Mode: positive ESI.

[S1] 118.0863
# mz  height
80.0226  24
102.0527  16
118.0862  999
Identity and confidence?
Ion formula probably C5H12NO2+. Observed at 0.5 min.

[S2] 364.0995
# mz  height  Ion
86.0945  84
89.1043  95
120.0636  88
123.0564  247
126.0286  99
132.1034  138
137.0462  94
144.0410  159  C4H6N3O3+
182.0838  203
188.0668  999  C6H10N3O4+
259.0956  85
362.1584  95
362.1834  99
364.0998  811  C12H18N3O10+ precursor
What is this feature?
Ion formula probably C12H18N3O10+. A better scan would help confirm this. Confidence 0.60. Observed at 0.5 min.
Candidates for C12H17N3O10 [M+H]+, with the chance of each: O=C(O)C1OC(OCCn2c([N+](=O)[O-])cnc2CO)C(O)C(O)C1O: 13%; other: 87%

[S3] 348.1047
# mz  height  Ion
126.0770  70
128.0446  170  C4H6N3O2+
141.0164  71  C4H3N3O3+•
165.0562  62
172.0725  571
173.0694  57
182.0851  60
202.0726  71  C11H10N2O2+•
213.0912  64
219.0987  54  C8H15N2O5+
231.0986  74  C9H15N2O5+
259.0917  56  C10H15N2O6+ loss of C2H3NO3
330.1355  58
348.1042  999  C12H18N3O9+ precursor
What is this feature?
[M+H]+ of C12H17N3O9; a weak lead is Cc1ncc([N+](=O)[O-])n1CCOC1OC(C(=O)O)C(O)C(O)C1O or something close to it. Likely class: Organooxygen compounds. A better scan would help confirm this. Confidence 0.56. Observed at 0.5 min.
Candidates for C12H17N3O9 [M+H]+, with the chance of each: Cc1ncc([N+](=O)[O-])n1CCOC1OC(C(=O)O)C(O)C(O)C1O: 56%; other: 44%

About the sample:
Source: Mus musculus
Mass spectrometer: maXis
Preparation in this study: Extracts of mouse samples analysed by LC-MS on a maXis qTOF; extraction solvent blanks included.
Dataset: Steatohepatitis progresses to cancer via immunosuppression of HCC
